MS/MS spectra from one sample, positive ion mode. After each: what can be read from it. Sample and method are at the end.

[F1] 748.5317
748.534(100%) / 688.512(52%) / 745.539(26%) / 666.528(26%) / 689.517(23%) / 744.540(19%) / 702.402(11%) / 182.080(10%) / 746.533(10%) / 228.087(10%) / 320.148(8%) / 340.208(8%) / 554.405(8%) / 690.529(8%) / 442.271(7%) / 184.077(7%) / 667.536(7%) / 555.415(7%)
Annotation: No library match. Formula: undetermined. Neutral losses: C2H4O2 to 688.512. RT = 11.5 min

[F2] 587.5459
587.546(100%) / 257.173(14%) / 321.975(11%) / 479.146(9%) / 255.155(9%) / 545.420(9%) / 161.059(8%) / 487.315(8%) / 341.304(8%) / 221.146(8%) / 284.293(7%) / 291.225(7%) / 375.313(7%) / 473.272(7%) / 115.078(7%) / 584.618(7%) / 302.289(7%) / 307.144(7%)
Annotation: Best ion formula, uncertain: C36H72N2NaO2+. Another ion of the same compound would help confirm this. RT = 10.8 min

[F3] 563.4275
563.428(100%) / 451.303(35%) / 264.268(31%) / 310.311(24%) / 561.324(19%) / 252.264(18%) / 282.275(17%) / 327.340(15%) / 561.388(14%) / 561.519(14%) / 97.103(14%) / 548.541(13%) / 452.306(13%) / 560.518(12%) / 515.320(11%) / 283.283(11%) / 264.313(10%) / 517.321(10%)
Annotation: Best ion formula, uncertain: C29H59N2O8+. This scan alone may not settle the call. RT = 11.4 min

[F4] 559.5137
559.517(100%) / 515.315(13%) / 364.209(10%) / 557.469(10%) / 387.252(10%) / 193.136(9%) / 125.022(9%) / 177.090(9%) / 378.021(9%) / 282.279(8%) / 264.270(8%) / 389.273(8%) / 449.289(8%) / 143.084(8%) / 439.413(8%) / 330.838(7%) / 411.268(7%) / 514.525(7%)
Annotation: Ion formula C34H68N2NaO2+; adduct and structure open. Another ion of the same compound would help confirm this. RT = 10.4 min

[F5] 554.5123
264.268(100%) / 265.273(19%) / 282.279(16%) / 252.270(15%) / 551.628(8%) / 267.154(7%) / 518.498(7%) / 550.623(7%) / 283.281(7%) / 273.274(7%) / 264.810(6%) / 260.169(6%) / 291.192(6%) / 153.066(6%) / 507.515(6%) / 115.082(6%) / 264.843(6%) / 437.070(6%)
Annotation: Probably Cer 34:1;O3, C34H67NO4, as [M+H]+. RT = 11.8 min.
Assigned peaks: 518.498 = C34H64NO2+ (loss of 2 H2O); 282.279 = C18H36NO+; 264.268 = C18H34N+; 252.270 = C17H34N+

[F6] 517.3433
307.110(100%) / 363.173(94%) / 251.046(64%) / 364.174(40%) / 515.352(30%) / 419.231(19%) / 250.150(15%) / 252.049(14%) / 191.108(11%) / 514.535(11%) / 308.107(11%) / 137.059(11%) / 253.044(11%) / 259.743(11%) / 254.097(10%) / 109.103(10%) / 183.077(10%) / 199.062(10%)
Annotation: Likely formula C31H49O4P ([M+H]+, ion C31H50O4P+). Class: Organic phosphoric acids and derivatives. This scan alone may not settle the call. RT = 10.4 min.
Assigned peaks: 419.231 = C24H36O4P+ (loss of C7H14); 363.173 = C20H28O4P+ (loss of C11H22); 307.110 = C16H20O4P+; 251.046 = C12H12O4P+; 183.077 = C6H16O4P+
Possible structures for C31H49O4P [M+H]+ (probability): 13% CC(C)OP(=O)(Oc1ccc(C(C)(C)C)cc1C(C)(C)C)Oc1ccc(C(C)(C)C)cc1C(C)(C)C (in silico); 6% CCCOP(=O)(Oc1ccc(C(C)(C)C)cc1C(C)(C)C)Oc1ccc(C(C)(C)C)cc1C(C)(C)C (in silico); 81% other

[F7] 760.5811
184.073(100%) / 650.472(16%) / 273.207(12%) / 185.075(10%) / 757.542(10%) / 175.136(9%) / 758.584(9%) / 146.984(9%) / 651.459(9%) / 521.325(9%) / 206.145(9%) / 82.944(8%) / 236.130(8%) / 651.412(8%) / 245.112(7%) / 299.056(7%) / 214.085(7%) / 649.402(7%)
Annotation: Probably PC 34:1, C42H82NO8P, as [M+H]+. RT = 11.1 min.
Assigned peaks: 650.472 = C34H69NO8P+ (loss of C8H14); 521.325 = C26H50O8P+; 273.207 = C15H29O4+; 184.073 = C5H15NO4P+; 146.984 = C4H4O4P+

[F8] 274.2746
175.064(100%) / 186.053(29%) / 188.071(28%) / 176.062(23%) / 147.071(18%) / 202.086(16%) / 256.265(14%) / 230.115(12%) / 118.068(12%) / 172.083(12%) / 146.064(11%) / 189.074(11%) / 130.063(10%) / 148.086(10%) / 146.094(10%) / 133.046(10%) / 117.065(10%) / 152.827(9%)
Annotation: Best ion formula, uncertain: C16H36NO2+. Some main peaks are unassigned, so the spectrum may be mixed. RT = 11.5 min

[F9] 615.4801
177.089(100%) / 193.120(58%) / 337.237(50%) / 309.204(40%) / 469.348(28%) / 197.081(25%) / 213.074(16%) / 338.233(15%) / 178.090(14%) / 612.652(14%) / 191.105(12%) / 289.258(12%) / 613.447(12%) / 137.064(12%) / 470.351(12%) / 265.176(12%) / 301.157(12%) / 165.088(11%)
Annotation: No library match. Formula: undetermined. RT = 10.8 min

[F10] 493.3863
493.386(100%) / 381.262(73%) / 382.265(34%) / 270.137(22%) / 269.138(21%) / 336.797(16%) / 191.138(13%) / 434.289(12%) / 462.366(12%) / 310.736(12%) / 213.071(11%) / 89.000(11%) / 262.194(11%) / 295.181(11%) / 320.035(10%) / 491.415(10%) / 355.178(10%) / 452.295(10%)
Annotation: Best ion formula, uncertain: C28H54NaO5+. This scan alone may not settle the call. RT = 11.3 min

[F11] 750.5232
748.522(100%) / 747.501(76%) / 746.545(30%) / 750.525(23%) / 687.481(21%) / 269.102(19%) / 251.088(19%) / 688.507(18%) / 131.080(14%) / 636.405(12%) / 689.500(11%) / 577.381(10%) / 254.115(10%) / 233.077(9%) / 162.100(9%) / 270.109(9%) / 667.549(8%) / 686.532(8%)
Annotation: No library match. Formula: undetermined. RT = 11.2 min

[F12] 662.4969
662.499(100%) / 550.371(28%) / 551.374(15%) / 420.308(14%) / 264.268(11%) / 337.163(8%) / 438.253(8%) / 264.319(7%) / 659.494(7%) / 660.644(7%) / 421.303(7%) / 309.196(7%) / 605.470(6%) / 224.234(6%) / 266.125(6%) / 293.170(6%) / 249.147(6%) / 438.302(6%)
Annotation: Best ion formula, uncertain: C37H69NNaO7+. Another ion of the same compound would help confirm this. RT = 11.1 min.
Assigned peaks: 662.499 = C37H69NNaO7+ precursor; 550.371 = C29H53NNaO7+ (loss of C8H16); 266.125 = C10H20NO7+

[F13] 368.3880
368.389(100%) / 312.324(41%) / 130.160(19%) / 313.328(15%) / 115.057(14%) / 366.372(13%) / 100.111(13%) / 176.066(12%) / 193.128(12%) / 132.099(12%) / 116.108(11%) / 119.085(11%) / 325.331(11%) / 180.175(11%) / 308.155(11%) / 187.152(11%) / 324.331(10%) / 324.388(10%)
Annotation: Best ion formula, uncertain: C24H50NO+. This scan alone may not settle the call. RT = 11.0 min

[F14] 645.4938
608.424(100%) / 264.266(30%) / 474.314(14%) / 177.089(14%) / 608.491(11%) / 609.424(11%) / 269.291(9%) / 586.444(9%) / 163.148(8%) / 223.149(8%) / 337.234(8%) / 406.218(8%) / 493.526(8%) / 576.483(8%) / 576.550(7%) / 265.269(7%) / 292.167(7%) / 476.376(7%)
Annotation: Best ion formula, uncertain: C35H70N2O6P+. This scan alone may not settle the call. Some main peaks are unassigned, so the spectrum may be mixed. RT = 11.8 min

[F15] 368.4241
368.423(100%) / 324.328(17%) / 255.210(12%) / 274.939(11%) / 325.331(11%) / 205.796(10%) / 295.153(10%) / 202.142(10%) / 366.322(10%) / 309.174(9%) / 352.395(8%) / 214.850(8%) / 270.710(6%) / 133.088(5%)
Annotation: Best ion formula, uncertain: C25H54N+. This scan alone may not settle the call. RT = 12.8 min

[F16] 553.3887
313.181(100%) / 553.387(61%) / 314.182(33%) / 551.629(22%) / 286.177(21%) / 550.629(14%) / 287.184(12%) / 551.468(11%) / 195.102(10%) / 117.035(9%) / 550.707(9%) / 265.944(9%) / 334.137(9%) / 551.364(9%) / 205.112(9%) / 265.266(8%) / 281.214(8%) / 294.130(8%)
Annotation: Tentatively vitamin e succinate, Cc1c(C)c2c(c(C)c1OC(=O)CCC(=O)O)CCC(C)(CCCC(C)CCCC(C)CCCC(C)C)O2 or a related isomer (C33H54O5, [M+Na]+). This scan alone may not settle the call. RT = 10.9 min.
Assigned peaks: 553.387 = C33H54NaO5+ precursor; 313.181 = C20H25O3+; 195.102 = C11H15O3+
Possible structures for C33H54O5 [M+Na]+ (probability): 52% vitamin e succinate, Cc1c(C)c2c(c(C)c1OC(=O)CCC(=O)O)CCC(C)(CCCC(C)CCCC(C)CCCC(C)C)O2; 48% other

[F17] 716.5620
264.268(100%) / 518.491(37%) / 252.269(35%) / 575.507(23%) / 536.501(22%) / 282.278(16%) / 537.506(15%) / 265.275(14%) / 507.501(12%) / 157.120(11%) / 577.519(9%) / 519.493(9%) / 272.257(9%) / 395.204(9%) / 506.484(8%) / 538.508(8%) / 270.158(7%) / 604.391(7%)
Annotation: Likely formula C40H77NO9 ([M+H]+, ion C40H78NO9+). Class: Sphingolipids. RT = 10.6 min.
Assigned peaks: 577.519 = C37H69O4+ (loss of C3H9NO5); 575.507 = C37H67O4+ (loss of C3H11NO5); 537.506 = C38H65O+ (loss of C2H13NO8); 536.501 = C34H66NO3+ (loss of C6H12O6); 518.491 = C34H64NO2+ (loss of C6H14O7); 282.278 = C18H36NO+; 272.257 = C16H34NO2+; 264.268 = C18H34N+; 252.269 = C17H34N+

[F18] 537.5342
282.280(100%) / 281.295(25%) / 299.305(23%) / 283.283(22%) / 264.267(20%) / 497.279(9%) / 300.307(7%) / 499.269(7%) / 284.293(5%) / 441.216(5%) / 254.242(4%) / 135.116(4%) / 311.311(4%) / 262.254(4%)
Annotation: Tentatively N-[2-(hexadecanoylamino)ethyl]hexadecanamide, CCCCCCCCCCCCCCCC(=O)NCCNC(=O)CCCCCCCCCCCCCCC or a related isomer (C34H68N2O2, [M+H]+). RT = 10.4 min.
Assigned peaks: 299.305 = C18H39N2O+; 284.293 = C18H38NO+; 282.280 = C18H36NO+; 281.295 = C18H37N2+; 264.267 = C18H34N+; 262.254 = C18H32N+; 135.116 = C10H15+
Possible structures for C34H68N2O2 [M+H]+ (probability): 61% N-[2-(hexadecanoylamino)ethyl]hexadecanamide, CCCCCCCCCCCCCCCC(=O)NCCNC(=O)CCCCCCCCCCCCCCC; 39% other

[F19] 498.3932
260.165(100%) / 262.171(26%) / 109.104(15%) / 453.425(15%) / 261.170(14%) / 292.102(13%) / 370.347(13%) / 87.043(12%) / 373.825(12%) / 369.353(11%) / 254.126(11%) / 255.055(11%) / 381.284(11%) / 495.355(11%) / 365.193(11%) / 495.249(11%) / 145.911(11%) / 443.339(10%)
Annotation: Best ion formula, uncertain: C32H52NO3+. RT = 11.5 min

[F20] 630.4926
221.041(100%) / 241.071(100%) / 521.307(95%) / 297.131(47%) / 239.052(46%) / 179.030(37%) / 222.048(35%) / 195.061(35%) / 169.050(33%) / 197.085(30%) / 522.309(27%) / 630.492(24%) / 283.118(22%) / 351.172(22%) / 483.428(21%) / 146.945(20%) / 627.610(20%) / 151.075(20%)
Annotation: Best ion formula, uncertain: C35H68NO8+. Some main peaks are unassigned, so the spectrum may be mixed. RT = 10.9 min

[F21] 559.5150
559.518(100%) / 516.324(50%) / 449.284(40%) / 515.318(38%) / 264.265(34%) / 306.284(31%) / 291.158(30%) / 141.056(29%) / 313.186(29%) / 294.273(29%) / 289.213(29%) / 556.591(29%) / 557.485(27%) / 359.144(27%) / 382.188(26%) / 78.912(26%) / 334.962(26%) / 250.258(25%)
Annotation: Best ion formula, uncertain: C34H68N2NaO2+. Another ion of the same compound would help confirm this. RT = 11.6 min

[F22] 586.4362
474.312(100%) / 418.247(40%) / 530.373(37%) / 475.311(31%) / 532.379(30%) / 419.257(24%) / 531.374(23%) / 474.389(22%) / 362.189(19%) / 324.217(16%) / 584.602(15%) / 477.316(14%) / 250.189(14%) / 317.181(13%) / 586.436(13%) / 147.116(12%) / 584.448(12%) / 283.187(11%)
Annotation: Best ion formula, uncertain: C38H56N3O2+. RT = 11.7 min.
Assigned peaks: 586.436 = C38H56N3O2+ precursor; 530.373 = C34H48N3O2+ (loss of C4H8); 474.312 = C30H40N3O2+ (loss of C8H16); 418.247 = C26H32N3O2+ (loss of C12H24); 362.189 = C22H24N3O2+; 147.116 = C11H15+

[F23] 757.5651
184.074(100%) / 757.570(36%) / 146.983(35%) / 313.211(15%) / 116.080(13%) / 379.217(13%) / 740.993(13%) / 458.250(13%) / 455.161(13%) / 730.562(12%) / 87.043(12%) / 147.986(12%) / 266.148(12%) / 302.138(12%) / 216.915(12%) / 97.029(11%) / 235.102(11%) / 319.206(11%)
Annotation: Tentatively the lipid SM 40:7;O2 (C45H79N2O6P, [M+H-H2O]+). RT = 11.3 min.
Assigned peaks: 757.570 = C45H78N2O5P+ precursor; 319.206 = C23H27O+; 184.074 = C5H15NO4P+; 146.983 = C4H4O4P+; 97.029 = C5H5O2+; 87.043 = C4H7O2+

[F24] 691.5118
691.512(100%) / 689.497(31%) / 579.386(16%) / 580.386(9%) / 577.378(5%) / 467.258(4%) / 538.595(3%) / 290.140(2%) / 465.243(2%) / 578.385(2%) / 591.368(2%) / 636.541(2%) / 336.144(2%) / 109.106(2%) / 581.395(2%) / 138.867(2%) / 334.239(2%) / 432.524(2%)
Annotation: Best ion formula, uncertain: C39H72NaO8+. Another ion of the same compound would help confirm this. RT = 12.3 min

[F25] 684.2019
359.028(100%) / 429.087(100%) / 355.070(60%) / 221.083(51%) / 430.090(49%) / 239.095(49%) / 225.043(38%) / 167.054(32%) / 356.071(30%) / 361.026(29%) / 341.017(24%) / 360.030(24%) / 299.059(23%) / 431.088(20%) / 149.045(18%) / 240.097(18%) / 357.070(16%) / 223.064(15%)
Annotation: Reads as siloxane background ion. This scan alone may not settle the call. RT = 11.2 min

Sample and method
Study organism: Homo sapiens
MS platform: maXis
Preparation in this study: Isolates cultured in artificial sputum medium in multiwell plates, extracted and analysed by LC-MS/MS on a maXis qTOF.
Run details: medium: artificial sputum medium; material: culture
Data set: CF Strains ASM Media
